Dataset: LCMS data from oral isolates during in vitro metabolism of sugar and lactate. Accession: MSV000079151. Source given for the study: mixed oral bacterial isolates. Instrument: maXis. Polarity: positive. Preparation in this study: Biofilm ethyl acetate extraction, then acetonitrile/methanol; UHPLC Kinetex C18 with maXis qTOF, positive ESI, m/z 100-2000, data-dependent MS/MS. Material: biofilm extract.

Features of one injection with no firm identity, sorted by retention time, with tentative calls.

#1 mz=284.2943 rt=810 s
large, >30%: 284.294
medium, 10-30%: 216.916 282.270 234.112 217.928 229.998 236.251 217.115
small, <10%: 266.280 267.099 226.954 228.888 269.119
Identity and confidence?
Ion formula probably C18H38NO+. This scan alone may not settle the call.

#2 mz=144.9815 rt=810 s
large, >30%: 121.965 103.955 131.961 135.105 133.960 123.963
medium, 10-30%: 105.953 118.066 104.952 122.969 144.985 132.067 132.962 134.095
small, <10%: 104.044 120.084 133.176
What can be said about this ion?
Reads as inorganic or metal-containing ion. Estimated probability 0.80.

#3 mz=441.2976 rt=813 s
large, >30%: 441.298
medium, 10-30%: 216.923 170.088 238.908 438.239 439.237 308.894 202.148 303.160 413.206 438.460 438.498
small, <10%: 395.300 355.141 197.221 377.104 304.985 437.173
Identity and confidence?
Ion formula probably C26H42NaO4+. Another ion of the same compound would help confirm this.

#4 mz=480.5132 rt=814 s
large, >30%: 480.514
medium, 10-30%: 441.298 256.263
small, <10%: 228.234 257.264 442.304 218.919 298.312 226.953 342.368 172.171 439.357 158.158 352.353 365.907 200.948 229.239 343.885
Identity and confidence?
Ion formula probably C32H66NO+. This scan alone may not settle the call.

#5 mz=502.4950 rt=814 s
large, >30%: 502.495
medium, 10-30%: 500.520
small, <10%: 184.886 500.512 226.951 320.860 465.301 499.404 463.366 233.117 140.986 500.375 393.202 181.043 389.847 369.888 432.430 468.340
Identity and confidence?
Ion formula probably C32H65NNaO+. Another ion of the same compound would help confirm this.

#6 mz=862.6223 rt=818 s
large, >30%: 264.268 [C18H34N+] 150.128 [C10H16N+] 520.516 844.612 [C46H86NO12+ (loss of H2O)] 282.278 [C18H36NO+] 538.513 [C34H68NO3+]
medium, 10-30%: 860.600 441.290 521.515 252.265 265.274 523.523 796.758 862.634 522.511 164.147 542.508 [C33H68NO4+] 362.848
Best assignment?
Likely the lipid Hex2Cer 34:1;O2 (C46H87NO13, [M+H]+). Estimated probability 0.75.

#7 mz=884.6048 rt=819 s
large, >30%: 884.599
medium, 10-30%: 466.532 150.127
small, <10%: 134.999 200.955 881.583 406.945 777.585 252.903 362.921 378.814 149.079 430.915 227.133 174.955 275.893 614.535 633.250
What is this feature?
Ion formula probably C46H87NNaO13+. Another ion of the same compound would help confirm this.

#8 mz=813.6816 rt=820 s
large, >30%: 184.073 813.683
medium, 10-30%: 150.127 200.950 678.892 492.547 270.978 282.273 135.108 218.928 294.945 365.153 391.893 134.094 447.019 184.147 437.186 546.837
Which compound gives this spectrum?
Ion formula probably C47H94N2O6P+. This scan alone may not settle the call.

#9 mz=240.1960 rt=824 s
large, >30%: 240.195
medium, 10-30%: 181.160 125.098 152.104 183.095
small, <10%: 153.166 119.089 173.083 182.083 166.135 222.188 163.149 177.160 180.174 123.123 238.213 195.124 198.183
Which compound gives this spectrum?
Ion formula probably C14H26NO2+. This scan alone may not settle the call.

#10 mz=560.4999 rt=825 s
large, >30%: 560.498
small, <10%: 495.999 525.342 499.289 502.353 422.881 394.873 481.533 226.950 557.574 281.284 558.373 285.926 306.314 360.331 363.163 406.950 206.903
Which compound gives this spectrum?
The ion is C34H67NNaO3+. Another ion of the same compound would help confirm this.

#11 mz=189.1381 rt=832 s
large, >30%: 189.138 [C12H17N2+ precursor] 134.096 [C9H12N+ (loss of C3H5N)] 149.120
medium, 10-30%: 135.100 159.092 [C10H11N2+ (loss of C2H6)] 148.113 [C10H14N+ (loss of C2H3N)]
small, <10%: 161.117 171.094 120.071 140.141 160.113 [C11H14N+ (loss of CH3N)] 175.131 174.126 145.958 173.109 150.124 162.956 157.088
Which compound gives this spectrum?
The ion is C12H17N2+. This scan alone may not settle the call. Estimated probability 0.97.

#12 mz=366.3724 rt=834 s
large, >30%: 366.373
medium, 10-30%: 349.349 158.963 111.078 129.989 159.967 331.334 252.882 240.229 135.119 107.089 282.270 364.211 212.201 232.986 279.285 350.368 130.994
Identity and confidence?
Ion formula probably C24H48NO+. This scan alone may not settle the call. Some main peaks are unassigned, so the spectrum may be mixed.

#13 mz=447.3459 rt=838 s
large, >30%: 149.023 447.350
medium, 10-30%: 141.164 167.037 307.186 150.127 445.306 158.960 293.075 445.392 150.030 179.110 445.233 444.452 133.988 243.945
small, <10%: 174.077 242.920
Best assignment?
Ion formula probably C28H47O4+. This scan alone may not settle the call.

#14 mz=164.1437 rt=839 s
large, >30%: 164.143 [C11H18N+ precursor] 135.105
medium, 10-30%: 134.097 [C9H12N+ (loss of C2H6)] 149.120 148.114 [C10H14N+ (loss of CH4)]
small, <10%: 136.108 120.078 107.073 118.065 150.126 146.100 145.092 162.108 162.130 147.089 119.067 137.107 138.092
Which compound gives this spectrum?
C11H18N+; most likely C11H17N as [M+H]+. No structure assigned. This scan alone may not settle the call. Estimated probability 0.91.

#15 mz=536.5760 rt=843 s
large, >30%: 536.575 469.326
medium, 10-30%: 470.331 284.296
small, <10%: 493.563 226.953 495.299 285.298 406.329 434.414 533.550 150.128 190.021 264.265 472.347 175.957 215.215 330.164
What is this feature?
Ion formula probably C36H74NO+. This scan alone may not settle the call.

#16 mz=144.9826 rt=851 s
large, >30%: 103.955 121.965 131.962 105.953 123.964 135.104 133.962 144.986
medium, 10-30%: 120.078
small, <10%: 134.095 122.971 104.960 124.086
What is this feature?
Reads as inorganic or metal-containing ion. Estimated probability 0.80.

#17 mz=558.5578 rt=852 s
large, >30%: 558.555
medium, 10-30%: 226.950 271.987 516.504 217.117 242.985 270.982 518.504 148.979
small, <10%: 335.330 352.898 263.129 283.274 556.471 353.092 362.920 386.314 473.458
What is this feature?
Ion formula probably C36H73NNaO+. Another ion of the same compound would help confirm this.

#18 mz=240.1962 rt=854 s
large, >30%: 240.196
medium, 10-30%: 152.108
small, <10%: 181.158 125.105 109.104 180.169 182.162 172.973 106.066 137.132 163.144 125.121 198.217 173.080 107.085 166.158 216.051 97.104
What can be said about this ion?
Ion formula probably C14H26NO2+. This scan alone may not settle the call.

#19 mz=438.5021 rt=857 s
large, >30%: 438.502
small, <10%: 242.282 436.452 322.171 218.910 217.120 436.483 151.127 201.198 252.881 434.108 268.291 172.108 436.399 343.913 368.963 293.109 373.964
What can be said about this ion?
Ion formula probably C30H64N+. This scan alone may not settle the call.

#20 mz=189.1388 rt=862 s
large, >30%: 189.139 [C12H17N2+ precursor] 149.121 134.096 [C9H12N+ (loss of C3H5N)]
small, <10%: 174.133 159.103 163.144 133.075 [C8H9N2+ (loss of C4H8)] 148.109 120.081 [C8H10N+ (loss of C4H7N)] 175.130 105.072 174.116 133.091 135.099 158.100 106.904 160.109 93.069 [C7H9+ (loss of C5H8N2)]
Annotation?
The ion is C12H17N2+. This scan alone may not settle the call. Estimated probability 0.97.

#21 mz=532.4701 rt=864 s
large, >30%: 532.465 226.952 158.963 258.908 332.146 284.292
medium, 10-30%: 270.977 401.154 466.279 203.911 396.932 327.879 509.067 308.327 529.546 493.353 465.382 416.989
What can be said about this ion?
Ion formula probably C32H63NNaO3+. Another ion of the same compound would help confirm this. Some main peaks are unassigned, so the spectrum may be mixed.

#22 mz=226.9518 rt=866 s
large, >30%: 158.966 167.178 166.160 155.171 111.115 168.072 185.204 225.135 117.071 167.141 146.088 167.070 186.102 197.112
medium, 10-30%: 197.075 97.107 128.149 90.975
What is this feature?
No formula scored well. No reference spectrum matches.

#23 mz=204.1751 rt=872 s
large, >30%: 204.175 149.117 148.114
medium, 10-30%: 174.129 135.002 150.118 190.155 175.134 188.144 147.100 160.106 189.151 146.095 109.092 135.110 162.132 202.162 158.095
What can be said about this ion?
Ion formula probably C14H22N+.
